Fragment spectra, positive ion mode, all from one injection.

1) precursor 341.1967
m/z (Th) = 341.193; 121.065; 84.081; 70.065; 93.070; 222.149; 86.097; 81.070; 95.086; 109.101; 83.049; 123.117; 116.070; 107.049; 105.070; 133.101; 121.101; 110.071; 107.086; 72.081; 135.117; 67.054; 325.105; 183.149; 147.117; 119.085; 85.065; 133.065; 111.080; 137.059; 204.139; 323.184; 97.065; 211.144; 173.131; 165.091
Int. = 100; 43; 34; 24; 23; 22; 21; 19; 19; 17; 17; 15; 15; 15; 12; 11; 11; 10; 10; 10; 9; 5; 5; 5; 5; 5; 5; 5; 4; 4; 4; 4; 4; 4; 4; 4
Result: Candidate ion formulas, none certain: C19H25N4O2+ (100% of fragment height). Top candidate: [M+H]+ of C19H24N4O2. If C19H25N4O2+: peaks explained: 222.149 C13H20NO2+, 211.144 C11H19N2O2+, 204.139 C13H18NO+, 183.149 C10H19N2O+, 173.131 C13H17+, 165.091 C10H13O2+, 147.117 C11H15+, 135.117 C10H15+, 133.065 C9H9O+, 123.117 C9H15+, 121.065 C8H9O+, 119.085 C9H11+, 116.070 C5H10NO2+, 111.080 C7H11O+, 110.071 C5H8N3+, 109.101 C8H13+, 107.086 C8H11+, 107.049 C7H7O+, 105.070 C8H9+, 97.065 C6H9O+, 95.086 C7H11+, 93.070 C7H9+, 86.097 C5H12N+, 85.065 C5H9O+, 84.081 C5H10N+, 83.049 C5H7O+, 81.070 C6H9+, 72.081 C4H10N+, 70.065 C4H8N+, 67.054 C5H7+. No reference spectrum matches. It comes off at 160 s.

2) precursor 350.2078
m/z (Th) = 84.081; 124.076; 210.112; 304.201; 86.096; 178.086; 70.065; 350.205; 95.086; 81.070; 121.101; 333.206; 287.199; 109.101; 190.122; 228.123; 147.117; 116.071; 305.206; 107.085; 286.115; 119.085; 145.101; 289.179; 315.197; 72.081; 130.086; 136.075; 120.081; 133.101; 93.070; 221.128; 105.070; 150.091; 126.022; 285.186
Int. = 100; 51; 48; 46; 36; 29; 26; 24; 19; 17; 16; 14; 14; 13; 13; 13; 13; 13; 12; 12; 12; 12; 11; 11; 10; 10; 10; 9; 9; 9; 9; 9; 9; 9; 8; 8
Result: Best ion formula, uncertain: C18H28N3O4+. It comes off at 161 s.
Peak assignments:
70.065 C4H8N+
72.081 C4H10N+
81.070 C6H9+
84.081 C5H10N+
86.096 C5H12N+
93.070 C7H9+
95.086 C7H11+
105.070 C8H9+
107.085 C8H11+
109.101 C8H13+
116.071 C5H10NO2+
119.085 C9H11+
120.081 C8H10N+
124.076 C7H10NO+
130.086 C6H12NO2+
136.075 C8H10NO+
145.101 C11H13+
147.117 C11H15+
150.091 C9H12NO+
178.086 C10H12NO2+
190.122 C12H16NO+
210.112 C11H16NO3+
221.128 C12H17N2O2+
228.123 C11H18NO4+
287.199 C17H25N3O+•
304.201 C17H26N3O2+
333.206 C18H27N3O3+•
350.205 C18H28N3O4+ (precursor)

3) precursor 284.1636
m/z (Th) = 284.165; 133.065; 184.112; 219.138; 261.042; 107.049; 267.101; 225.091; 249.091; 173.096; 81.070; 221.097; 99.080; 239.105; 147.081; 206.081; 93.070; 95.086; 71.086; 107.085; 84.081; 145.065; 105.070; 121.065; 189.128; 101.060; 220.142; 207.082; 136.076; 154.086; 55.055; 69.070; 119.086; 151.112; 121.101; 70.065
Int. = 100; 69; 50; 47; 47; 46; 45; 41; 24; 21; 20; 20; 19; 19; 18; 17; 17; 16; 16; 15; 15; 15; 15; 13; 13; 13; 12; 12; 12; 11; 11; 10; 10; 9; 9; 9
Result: Best ion formula, uncertain: C18H22NO2+. A better scan would help confirm this. It comes off at 161 s.
Peak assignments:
55.055 C4H7+
69.070 C5H9+
71.086 C5H11+
81.070 C6H9+
93.070 C7H9+
95.086 C7H11+
99.080 C6H11O+
101.060 C5H9O2+
105.070 C8H9+
107.049 C7H7O+
107.085 C8H11+
119.086 C9H11+
121.065 C8H9O+
133.065 C9H9O+
145.065 C10H9O+
147.081 C10H11O+
151.112 C10H15O+
154.086 C8H12NO2+
173.096 C12H13O+
184.112 C13H14N+
189.128 C13H17O+
207.082 C15H11O+
219.138 C14H19O2+
221.097 C16H13O+
225.091 C15H13O2+
239.105 C16H15O2+
284.165 C18H22NO2+ (precursor)

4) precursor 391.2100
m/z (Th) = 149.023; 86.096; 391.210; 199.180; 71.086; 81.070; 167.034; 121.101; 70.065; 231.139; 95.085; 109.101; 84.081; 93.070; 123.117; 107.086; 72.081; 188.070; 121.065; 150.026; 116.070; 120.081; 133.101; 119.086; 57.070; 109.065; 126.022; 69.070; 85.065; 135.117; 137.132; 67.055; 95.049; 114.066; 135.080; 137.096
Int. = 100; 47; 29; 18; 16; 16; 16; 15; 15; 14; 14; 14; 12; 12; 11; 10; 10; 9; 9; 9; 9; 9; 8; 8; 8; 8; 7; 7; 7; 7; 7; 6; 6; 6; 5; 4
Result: Small ions: 137.132 C10H17+, 135.117 C10H15+, 123.117 C9H15+, 120.081 C8H10N+, 119.086 C9H11+, 116.070 C5H10NO2+, 109.101 C8H13+, 107.086 C8H11+, 95.085 C7H11+, 93.070 C7H9+, 86.096 C5H12N+, 84.081 C5H10N+, 81.070 C6H9+, 72.081 C4H10N+, 71.086 C5H11+, 70.065 C4H8N+, 69.070 C5H9+, 67.055 C5H7+, 57.070 C4H9+. No formula scored well. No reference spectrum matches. It comes off at 161 s.

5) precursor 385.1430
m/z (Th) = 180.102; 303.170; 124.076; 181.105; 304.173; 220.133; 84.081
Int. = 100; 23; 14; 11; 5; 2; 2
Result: Candidate ion formulas, none certain: C17H25N2O6S+ (90% of fragment height). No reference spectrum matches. It comes off at 162 s.

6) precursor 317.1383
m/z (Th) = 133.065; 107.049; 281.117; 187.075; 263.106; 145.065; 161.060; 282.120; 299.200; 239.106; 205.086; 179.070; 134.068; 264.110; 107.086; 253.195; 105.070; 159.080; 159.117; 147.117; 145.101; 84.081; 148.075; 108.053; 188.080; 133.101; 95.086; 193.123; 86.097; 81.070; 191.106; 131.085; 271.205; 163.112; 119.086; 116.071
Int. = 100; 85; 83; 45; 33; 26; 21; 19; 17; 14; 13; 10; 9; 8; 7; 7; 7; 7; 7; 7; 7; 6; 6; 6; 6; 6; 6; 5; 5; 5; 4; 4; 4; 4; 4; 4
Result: Ion C18H21O5+, likely [M+H]+ of C18H20O5; structure open. It comes off at 162 s.
Peak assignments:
81.070 C6H9+
95.086 C7H11+
105.070 C8H9+
107.049 C7H7O+
107.086 C8H11+
119.086 C9H11+
131.085 C10H11+
133.065 C9H9O+
145.065 C10H9O+
145.101 C11H13+
147.117 C11H15+
159.080 C11H11O+
159.117 C12H15+
161.060 C10H9O2+
163.112 C11H15O+
179.070 C10H11O3+
187.075 C12H11O2+
191.106 C12H15O2+
193.123 C12H17O2+
205.086 C12H13O3+
239.106 C16H15O2+
263.106 C18H15O2+
281.117 C18H17O3+

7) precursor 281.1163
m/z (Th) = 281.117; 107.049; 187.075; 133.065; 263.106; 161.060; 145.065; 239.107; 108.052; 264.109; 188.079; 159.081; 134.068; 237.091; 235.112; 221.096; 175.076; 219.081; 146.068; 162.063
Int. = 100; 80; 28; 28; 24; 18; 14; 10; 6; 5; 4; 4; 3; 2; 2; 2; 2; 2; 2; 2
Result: The ion is C18H17O3+. It comes off at 162 s.
Peak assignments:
107.049 C7H7O+
133.065 C9H9O+
145.065 C10H9O+
159.081 C11H11O+
161.060 C10H9O2+
187.075 C12H11O2+
239.107 C16H15O2+
263.106 C18H15O2+
281.117 C18H17O3+ (precursor)
Possible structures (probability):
Enterolactone, O=C1OCC(Cc2cccc(O)c2)C1Cc1cccc(O)c1 as [M+H-H2O]+ 24%
O=CC(=Cc1ccc(O)cc1)CC=Cc1ccc(O)cc1 as [M+H]+ 9%
not listed 67%

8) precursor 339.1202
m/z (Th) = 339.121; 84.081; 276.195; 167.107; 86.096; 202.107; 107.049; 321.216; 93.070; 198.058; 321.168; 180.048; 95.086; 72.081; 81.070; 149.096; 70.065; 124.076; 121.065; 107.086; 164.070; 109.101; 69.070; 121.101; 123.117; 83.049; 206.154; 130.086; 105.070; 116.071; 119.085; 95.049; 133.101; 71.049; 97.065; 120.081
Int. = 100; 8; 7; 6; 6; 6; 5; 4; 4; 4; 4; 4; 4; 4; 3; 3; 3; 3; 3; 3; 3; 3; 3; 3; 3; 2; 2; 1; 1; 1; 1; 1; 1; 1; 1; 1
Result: Small ions: 123.117 C9H15+, 120.081 C8H10N+, 119.085 C9H11+, 116.071 C5H10NO2+, 109.101 C8H13+, 107.086 C8H11+, 105.070 C8H9+, 95.086 C7H11+, 93.070 C7H9+, 86.096 C5H12N+, 84.081 C5H10N+, 81.070 C6H9+, 72.081 C4H10N+, 70.065 C4H8N+, 69.070 C5H9+. No formula scored well. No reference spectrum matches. It comes off at 163 s.

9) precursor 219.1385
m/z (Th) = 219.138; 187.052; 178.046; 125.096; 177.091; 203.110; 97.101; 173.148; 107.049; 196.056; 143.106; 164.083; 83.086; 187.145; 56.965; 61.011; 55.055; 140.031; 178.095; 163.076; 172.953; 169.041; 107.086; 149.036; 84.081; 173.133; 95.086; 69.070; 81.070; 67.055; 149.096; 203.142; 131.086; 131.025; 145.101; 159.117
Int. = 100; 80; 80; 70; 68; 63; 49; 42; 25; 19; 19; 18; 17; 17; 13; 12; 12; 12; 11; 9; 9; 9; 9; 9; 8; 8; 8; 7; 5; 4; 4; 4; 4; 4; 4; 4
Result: Precursor loses C3H6 to 177.091, CH2O2 to 173.133, C4H8 to 163.076. Small ions: 173.133 C13H17+, 107.086 C8H11+, 97.101 C7H13+, 95.086 C7H11+, 84.081 C5H10N+, 83.086 C6H11+, 81.070 C6H9+, 69.070 C5H9+, 67.055 C5H7+, 55.055 C4H7+. No formula scored well. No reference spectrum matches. It comes off at 163 s.

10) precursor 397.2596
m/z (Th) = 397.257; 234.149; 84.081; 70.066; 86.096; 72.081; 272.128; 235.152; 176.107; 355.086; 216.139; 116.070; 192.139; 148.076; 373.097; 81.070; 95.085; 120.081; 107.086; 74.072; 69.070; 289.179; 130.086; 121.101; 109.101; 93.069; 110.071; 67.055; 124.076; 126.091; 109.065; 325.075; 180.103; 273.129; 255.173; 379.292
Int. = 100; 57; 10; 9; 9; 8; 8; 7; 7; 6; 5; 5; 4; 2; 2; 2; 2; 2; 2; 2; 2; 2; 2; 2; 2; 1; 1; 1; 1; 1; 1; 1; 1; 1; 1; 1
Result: Small ions: 116.070 C5H10NO2+, 86.096 C5H12N+, 84.081 C5H10N+, 72.081 C4H10N+, 70.066 C4H8N+. Candidate ion formulas, none certain: C23H33N4O2+ (86% of fragment height). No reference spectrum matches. It comes off at 163 s.

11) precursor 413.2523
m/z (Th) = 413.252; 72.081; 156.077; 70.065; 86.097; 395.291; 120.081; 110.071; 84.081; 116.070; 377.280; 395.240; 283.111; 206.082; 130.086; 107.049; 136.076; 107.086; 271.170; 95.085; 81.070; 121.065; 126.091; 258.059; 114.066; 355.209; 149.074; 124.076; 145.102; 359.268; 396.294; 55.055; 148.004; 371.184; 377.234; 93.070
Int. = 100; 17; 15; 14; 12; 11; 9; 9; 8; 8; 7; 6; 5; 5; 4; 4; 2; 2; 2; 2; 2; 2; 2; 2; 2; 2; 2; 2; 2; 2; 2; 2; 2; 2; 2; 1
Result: Best ion formula, uncertain: C23H33N4O3+. A better scan would help confirm this. It comes off at 163 s.
Peak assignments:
55.055 C4H7+
70.065 C4H8N+
72.081 C4H10N+
81.070 C6H9+
84.081 C5H10N+
86.097 C5H12N+
93.070 C7H9+
95.085 C7H11+
107.049 C7H7O+
107.086 C8H11+
110.071 C5H8N3+
114.066 C4H8N3O+
116.070 C5H10NO2+
120.081 C8H10N+
121.065 C8H9O+
124.076 C7H10NO+
126.091 C7H12NO+
130.086 C6H12NO2+
136.076 C8H10NO+
145.102 C11H13+
156.077 C6H10N3O2+
206.082 C11H12NO3+
271.170 C18H23O2+
377.234 C23H29N4O+
413.252 C23H33N4O3+ (precursor)

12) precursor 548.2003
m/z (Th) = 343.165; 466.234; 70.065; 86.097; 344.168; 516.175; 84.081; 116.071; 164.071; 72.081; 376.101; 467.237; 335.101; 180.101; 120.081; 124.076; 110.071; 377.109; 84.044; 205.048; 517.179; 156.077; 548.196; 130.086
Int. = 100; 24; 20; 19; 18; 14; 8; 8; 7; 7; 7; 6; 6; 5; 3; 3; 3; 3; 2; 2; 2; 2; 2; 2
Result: Ion C29H30N3O8+, likely [M+H]+ of C29H29N3O8; structure open. A better scan would help confirm this. It comes off at 164 s.
Peak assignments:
70.065 C4H8N+
72.081 C4H10N+
84.081 C5H10N+
86.097 C5H12N+
116.071 C5H10NO2+
164.071 C9H10NO2+
180.101 C10H14NO2+
343.165 C19H23N2O4+
376.101 C18H18NO8+
516.175 C28H26N3O7+
548.196 C29H30N3O8+ (precursor)
Possible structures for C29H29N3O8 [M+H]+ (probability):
CC(=O)NC1Cc2ccc(cc2)Oc2cc(ccc2O)CC(C(=O)O)N=C(O)C(Cc2ccc(O)cc2)N=C1O 14%
CC(=O)NC1Cc2cccc(c2)Oc2cc(ccc2O)CC(C(=O)O)NC(=O)C(Cc2ccc(O)cc2)NC1=O 13%
not listed 73%

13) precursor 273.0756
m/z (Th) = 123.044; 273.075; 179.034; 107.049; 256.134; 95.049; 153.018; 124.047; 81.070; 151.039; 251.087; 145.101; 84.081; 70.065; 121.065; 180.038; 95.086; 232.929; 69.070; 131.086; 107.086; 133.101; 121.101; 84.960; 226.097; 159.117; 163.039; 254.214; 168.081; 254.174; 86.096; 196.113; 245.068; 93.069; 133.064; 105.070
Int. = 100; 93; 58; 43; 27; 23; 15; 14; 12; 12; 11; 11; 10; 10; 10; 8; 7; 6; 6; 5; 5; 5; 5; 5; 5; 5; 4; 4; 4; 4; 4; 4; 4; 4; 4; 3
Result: Small ions: 131.086 C10H11+, 95.086 C7H11+, 84.081 C5H10N+, 70.065 C4H8N+, 69.070 C5H9+. No formula scored well. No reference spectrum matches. It comes off at 164 s.

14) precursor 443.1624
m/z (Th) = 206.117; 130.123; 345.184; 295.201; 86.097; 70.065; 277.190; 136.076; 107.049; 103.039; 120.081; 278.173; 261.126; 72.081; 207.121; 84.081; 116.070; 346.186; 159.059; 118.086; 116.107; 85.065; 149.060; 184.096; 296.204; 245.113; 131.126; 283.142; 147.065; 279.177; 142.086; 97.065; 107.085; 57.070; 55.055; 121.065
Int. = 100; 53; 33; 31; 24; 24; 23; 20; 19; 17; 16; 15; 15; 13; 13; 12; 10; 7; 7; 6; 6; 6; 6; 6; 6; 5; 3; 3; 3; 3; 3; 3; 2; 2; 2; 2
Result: Ion C16H32N2O8PS+, likely [M+H]+ of C16H31N2O8PS; structure open. A better scan would help confirm this. It comes off at 164 s.
Peak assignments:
70.065 C4H8N+
72.081 C4H10N+
84.081 C5H10N+
85.065 C5H9O+
86.097 C5H12N+
103.039 C4H7O3+
107.049 C7H7O+
116.070 C5H10NO2+
116.107 C6H14NO+
118.086 C5H12NO2+
120.081 C8H10N+
130.123 C7H16NO+
136.076 C8H10NO+
149.060 C9H9O2+
159.059 C6H11N2OS+
184.096 C9H14NO3+
206.117 C12H16NO2+
345.184 C16H29N2O4S+

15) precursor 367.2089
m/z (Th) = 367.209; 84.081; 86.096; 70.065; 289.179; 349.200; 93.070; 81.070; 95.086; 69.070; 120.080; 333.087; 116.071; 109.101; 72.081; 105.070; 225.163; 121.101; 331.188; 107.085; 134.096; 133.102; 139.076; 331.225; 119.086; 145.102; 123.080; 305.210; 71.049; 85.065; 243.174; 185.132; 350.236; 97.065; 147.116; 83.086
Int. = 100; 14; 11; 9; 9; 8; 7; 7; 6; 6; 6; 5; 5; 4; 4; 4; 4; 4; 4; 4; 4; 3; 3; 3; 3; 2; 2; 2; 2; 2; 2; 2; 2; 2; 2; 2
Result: Precursor loses H2O to 349.200, 2 H2O to 331.188. Small ions: 145.102 C11H13+, 134.096 C9H12N+, 120.080 C8H10N+, 119.086 C9H11+, 116.071 C5H10NO2+, 109.101 C8H13+, 107.085 C8H11+, 105.070 C8H9+, 95.086 C7H11+, 93.070 C7H9+, 86.096 C5H12N+, 84.081 C5H10N+, 83.086 C6H11+, 81.070 C6H9+, 72.081 C4H10N+, 70.065 C4H8N+, 69.070 C5H9+. No formula scored well. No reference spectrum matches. It comes off at 164 s.

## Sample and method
Organism or sample type: Mus musculus
MS platform: Q Exactive
Preparation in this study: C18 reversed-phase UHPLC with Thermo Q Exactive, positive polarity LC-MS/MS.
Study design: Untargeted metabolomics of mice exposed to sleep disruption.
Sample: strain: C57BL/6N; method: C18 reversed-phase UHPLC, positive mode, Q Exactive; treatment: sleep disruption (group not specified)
Data set: ONR MouseStudy
